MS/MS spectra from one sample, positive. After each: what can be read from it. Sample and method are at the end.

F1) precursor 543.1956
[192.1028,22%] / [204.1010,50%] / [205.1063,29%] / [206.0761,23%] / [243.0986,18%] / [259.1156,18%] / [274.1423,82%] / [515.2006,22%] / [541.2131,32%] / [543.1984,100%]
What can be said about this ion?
Losses from the precursor: CO to 515.2006. RT = 2.6 min

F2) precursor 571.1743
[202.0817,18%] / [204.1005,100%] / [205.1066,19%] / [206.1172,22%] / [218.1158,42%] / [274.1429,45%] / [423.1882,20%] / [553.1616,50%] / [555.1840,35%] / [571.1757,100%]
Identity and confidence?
Losses from the precursor: H2O to 553.1616. RT = 2.7 min

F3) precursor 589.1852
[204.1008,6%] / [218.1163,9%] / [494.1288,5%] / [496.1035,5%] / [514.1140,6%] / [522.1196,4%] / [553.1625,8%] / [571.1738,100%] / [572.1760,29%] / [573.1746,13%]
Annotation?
Best ion formula, uncertain: C29H29N6O6S+. Estimated probability 0.60. RT = 2.7 min.
Fragment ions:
  m/z 204.1008 C12H14NO2+
  m/z 218.1163 C13H16NO2+
  m/z 494.1288 C27H20N5O3S+ (loss of C2H9NO3)
  m/z 496.1035 C26H18N5O4S+ (loss of C3H11NO2)
  m/z 514.1140 C26H20N5O5S+ (loss of C3H9NO)
  m/z 522.1196 C28H20N5O4S+ (loss of CH9NO2)
  m/z 553.1625 C29H25N6O4S+ (loss of 2 H2O)
  m/z 571.1738 C29H27N6O5S+ (loss of H2O)

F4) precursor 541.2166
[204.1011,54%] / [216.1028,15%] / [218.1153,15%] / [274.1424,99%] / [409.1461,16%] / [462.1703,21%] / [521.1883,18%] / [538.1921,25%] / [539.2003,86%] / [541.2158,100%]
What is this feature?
Formula candidates: C20H37N4O11S+, score 0.10. RT = 2.7 min

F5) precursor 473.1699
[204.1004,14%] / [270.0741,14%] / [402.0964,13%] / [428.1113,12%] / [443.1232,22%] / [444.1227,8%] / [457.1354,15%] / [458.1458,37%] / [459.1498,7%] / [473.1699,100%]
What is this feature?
Best ion formula, uncertain: C27H25N2O6+. Estimated probability 0.81. RT = 2.8 min.
Fragment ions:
  m/z 204.1004 C12H14NO2+
  m/z 270.0741 C15H12NO4+
  m/z 402.0964 C23H16NO6+ (loss of C4H9N)
  m/z 428.1113 C25H18NO6+ (loss of C2H7N)
  m/z 443.1232 C25H19N2O6+ (loss of C2H6)
  m/z 458.1458 C26H22N2O6+•
  m/z 473.1699 C27H25N2O6+ precursor

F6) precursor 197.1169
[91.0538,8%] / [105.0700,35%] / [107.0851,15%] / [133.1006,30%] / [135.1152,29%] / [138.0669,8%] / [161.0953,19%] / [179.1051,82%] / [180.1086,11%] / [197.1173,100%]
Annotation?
Best ion formula, uncertain: C11H17O3+. This spectrum alone may not be enough to confirm it. RT = 2.8 min

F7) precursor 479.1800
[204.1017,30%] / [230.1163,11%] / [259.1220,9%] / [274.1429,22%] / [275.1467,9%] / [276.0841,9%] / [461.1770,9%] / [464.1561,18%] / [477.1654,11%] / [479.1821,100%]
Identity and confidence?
Formula candidates: C18H31N4O9S+, score 0.10. RT = 2.8 min

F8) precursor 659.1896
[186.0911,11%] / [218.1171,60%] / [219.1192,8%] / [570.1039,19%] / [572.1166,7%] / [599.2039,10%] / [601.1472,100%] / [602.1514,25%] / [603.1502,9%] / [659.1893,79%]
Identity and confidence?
Formula candidates: C31H35N2O12S+, score 0.09. RT = 2.8 min

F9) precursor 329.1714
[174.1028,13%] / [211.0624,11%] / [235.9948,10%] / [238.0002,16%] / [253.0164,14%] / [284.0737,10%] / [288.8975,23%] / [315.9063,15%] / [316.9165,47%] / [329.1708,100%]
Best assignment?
Best ion formula, uncertain: C18H26NaO4+. This ion alone may not settle the call. Some main peaks are unassigned, so the spectrum may be mixed. RT = 2.9 min

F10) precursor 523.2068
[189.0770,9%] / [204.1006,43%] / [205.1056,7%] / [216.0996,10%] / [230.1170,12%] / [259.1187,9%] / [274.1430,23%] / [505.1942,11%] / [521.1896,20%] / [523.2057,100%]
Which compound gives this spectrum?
Formula candidates: C28H31N2O8+, score 0.79. The first would be C28H30N2O8 as [M+H]+. Assuming C28H31N2O8+: assigned ions: 505.1942 C28H29N2O7+, 274.1430 C16H20NO3+, 230.1170 C14H16NO2+, 204.1006 C12H14NO2+. Losses from the precursor: H2O to 505.1942. RT = 2.9 min

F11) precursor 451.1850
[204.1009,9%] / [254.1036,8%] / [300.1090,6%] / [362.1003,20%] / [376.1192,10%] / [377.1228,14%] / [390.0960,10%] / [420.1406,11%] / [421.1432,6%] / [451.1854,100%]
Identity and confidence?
Losses from the precursor: CH5N to 420.1406. RT = 2.9 min

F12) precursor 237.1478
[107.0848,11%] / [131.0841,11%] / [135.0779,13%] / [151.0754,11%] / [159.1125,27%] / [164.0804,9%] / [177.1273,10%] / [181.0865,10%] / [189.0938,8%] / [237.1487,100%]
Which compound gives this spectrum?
Ion formula C14H21O3+; adduct and structure open. RT = 3.0 min

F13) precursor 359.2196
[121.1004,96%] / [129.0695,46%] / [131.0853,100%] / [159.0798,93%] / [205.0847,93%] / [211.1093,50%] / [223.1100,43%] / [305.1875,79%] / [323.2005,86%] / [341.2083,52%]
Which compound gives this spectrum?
Best ion formula, uncertain: C22H31O4+. Estimated probability 0.69. RT = 3.1 min.
Fragment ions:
  m/z 121.1004 C9H13+
  m/z 129.0695 C10H9+
  m/z 131.0853 C10H11+
  m/z 159.0798 C11H11O+
  m/z 205.0847 C12H13O3+ (loss of C10H18O)
  m/z 305.1875 C22H25O+ (loss of 3 H2O)
  m/z 323.2005 C22H27O2+ (loss of 2 H2O)
  m/z 341.2083 C22H29O3+ (loss of H2O)
Ranked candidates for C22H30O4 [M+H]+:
  Canrenoic acid, CC12CCC(=O)C=C1C=CC1C2CCC2(C)C1CCC2(O)CCC(=O)O 0.24
  something else 0.76

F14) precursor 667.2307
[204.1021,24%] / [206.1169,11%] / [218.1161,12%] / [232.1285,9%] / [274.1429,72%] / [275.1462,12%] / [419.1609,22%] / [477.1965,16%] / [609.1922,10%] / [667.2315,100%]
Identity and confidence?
Unknown. RT = 3.1 min

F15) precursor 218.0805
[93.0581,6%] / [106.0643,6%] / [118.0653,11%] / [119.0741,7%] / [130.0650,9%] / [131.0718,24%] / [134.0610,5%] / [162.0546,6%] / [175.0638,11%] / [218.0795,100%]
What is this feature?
Likely formula C12H11NO3 ([M+H]+, ion C12H12NO3+). RT = 3.1 min

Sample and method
Organism or sample type: Alcyonacea (coral)
MS platform: maXis 4G
Preparation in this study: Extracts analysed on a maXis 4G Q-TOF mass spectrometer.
Method: maXis 4G, LC-MS/MS
Material: coral extract
Project: SIO coral
Keywords: coral
